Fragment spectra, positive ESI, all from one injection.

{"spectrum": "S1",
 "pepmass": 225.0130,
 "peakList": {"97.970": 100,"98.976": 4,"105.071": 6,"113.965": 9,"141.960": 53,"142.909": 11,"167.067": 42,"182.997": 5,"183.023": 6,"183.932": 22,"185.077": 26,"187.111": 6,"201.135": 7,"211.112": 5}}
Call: Reads as inorganic or metal-containing ion. (p = 0.80). Observed at 4.1 min.

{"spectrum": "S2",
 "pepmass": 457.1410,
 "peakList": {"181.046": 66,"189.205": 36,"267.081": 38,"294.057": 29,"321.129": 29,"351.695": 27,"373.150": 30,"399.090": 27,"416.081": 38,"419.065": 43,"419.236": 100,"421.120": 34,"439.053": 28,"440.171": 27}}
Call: Mass differences fit 2 H2O to 421.120. No formula scored well. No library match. Observed at 4.0 min.

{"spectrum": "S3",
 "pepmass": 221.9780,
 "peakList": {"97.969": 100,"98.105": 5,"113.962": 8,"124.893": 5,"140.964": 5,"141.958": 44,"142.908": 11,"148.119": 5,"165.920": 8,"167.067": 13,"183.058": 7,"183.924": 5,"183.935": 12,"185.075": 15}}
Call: Reads as inorganic or metal-containing ion. (p = 0.80). Observed at 4.0 min.

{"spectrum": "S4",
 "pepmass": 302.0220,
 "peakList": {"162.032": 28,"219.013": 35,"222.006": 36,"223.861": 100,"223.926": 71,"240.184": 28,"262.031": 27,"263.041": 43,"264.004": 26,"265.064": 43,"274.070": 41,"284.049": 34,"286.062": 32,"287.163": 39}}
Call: No formula scored well. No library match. Observed at 3.9 min.

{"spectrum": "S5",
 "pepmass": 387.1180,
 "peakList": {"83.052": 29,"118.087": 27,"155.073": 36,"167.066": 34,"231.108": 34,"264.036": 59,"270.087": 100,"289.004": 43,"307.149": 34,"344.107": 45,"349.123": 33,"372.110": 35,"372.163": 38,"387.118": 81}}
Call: Small ions: 118.087 C5H12NO2+. No formula scored well. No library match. Observed at 3.9 min.

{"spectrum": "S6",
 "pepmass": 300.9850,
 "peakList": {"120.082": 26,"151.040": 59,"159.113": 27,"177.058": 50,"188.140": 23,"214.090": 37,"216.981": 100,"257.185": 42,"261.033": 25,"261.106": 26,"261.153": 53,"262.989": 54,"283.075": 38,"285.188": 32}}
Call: No formula scored well. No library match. Observed at 4.0 min.

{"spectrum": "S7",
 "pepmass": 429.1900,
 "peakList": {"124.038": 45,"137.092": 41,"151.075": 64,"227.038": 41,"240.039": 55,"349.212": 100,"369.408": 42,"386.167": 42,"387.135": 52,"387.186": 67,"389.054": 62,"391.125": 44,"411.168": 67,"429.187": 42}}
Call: Best ion formula, uncertain: C22H30NaO7+. This scan alone may not settle the call. Much of the strong signal is not assigned to this ion. Observed at 4.1 min.

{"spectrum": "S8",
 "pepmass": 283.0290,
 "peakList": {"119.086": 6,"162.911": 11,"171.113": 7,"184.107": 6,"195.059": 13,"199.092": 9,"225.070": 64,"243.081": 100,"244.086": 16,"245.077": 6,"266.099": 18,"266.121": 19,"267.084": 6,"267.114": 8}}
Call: No formula scored well. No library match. Observed at 3.9 min.

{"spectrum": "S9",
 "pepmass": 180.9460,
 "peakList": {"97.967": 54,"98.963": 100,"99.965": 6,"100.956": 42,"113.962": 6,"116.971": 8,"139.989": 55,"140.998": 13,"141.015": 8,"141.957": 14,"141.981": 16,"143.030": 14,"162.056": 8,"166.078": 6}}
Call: Reads as inorganic or metal-containing ion. (p = 0.80). Observed at 4.0 min.

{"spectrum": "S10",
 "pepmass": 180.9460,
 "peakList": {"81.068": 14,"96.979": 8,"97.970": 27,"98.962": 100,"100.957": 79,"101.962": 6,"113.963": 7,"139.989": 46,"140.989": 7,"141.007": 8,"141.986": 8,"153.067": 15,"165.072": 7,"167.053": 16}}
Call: Reads as inorganic or metal-containing ion. (p = 0.80). Observed at 4.0 min.

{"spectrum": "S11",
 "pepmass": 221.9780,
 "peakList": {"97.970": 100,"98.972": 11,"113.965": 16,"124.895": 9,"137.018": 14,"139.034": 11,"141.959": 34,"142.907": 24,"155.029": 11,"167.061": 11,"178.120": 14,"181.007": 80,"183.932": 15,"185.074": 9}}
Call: Reads as inorganic or metal-containing ion. This scan alone may not settle the call. (p = 0.78). Observed at 4.0 min.

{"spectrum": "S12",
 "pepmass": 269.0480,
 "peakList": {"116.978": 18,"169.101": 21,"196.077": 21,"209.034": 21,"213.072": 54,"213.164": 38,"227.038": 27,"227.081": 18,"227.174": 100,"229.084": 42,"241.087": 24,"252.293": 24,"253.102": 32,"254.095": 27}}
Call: Mass differences fit C2H2O to 227.038. No formula scored well. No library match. Observed at 4.0 min.

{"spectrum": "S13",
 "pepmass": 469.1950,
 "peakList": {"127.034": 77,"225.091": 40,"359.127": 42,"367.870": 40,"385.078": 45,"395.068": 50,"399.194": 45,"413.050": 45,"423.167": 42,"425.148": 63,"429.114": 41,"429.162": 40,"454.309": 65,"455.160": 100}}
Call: No formula scored well. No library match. Observed at 4.1 min.

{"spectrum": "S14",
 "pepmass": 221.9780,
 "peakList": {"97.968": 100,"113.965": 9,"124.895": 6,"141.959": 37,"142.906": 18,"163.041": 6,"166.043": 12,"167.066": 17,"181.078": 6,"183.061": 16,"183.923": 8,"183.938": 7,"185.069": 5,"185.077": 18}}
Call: Reads as inorganic or metal-containing ion. (p = 0.80). Observed at 4.0 min.

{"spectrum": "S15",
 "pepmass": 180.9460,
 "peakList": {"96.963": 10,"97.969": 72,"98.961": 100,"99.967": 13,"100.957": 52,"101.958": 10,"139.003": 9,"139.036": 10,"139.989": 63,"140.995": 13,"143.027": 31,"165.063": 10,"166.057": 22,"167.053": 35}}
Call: Reads as inorganic or metal-containing ion. (p = 0.80). Observed at 4.0 min.

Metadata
Source: Lecanicillium psalliotae
Mass spectrometer: Xevo TQ MS
Strain: H35
Medium: brown rice
Dataset: L psaliote H35 pure compared on three substrates
